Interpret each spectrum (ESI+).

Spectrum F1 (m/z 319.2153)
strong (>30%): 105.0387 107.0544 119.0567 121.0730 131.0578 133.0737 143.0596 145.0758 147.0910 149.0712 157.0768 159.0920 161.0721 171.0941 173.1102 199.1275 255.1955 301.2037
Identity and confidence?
Neutral losses: H2O to 301.2037. Low-mass fragments fit 145.0758 C9H9N2+. RT 299 s.

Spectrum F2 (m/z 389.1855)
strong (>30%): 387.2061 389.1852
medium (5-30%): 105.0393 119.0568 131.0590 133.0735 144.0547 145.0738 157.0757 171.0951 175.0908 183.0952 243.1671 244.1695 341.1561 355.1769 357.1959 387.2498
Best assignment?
Low-mass fragments fit 157.0757 C10H9N2+. RT 259 s.

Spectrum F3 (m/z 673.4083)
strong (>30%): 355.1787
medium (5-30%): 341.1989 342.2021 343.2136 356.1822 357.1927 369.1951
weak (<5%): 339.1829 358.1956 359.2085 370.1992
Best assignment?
Best ion formula, uncertain: C40H58NaO7+. This ion alone may not settle the call. Some main peaks are unassigned, so the spectrum may be mixed. RT 275 s.

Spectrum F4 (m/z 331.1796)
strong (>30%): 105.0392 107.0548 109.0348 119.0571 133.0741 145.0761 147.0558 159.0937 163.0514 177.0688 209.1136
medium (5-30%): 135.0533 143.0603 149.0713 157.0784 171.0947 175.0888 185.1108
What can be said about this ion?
Low-mass fragments fit 145.0761 C9H9N2+, 143.0603 C9H7N2+. RT 235 s.

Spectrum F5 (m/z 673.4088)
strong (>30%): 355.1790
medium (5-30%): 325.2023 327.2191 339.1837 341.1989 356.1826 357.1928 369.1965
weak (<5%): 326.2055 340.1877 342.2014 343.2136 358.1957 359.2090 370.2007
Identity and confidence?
Best ion formula, uncertain: C40H58NaO7+. This ion alone may not settle the call. Some main peaks are unassigned, so the spectrum may be mixed. RT 301 s.

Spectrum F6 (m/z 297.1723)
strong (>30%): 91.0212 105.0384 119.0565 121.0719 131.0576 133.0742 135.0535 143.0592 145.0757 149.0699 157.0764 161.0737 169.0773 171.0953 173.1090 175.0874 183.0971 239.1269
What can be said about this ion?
Low-mass fragments fit 157.0764 C10H9N2+, 145.0757 C9H9N2+. RT 261 s.

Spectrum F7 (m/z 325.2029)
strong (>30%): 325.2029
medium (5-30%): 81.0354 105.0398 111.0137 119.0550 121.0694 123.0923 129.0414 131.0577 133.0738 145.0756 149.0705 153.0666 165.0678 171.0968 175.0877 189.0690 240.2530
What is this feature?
Low-mass fragments fit 145.0756 C9H9N2+. RT 223 s.

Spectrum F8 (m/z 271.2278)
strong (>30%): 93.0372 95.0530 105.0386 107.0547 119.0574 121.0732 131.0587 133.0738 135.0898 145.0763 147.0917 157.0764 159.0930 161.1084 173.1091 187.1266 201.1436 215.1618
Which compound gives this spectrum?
No confident match or formula. RT 269 s.

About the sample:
Organism: Sarcophyton glaucum
Instrument: maXis
Study design: Extracts of soft corals collected around an island in Indonesia were profiled by LC-MS/MS for molecular networking of diterpenoids such as cembranes. Samples are individual coral colonies plus reference samples, with no experimental intervention.
Setting: marine, 5-30 m depth
Method: C18 reverse phase, ESI positive, maXis
Extract: dichloromethane-methanol (1:1)
Material: soft coral, dried
Dataset: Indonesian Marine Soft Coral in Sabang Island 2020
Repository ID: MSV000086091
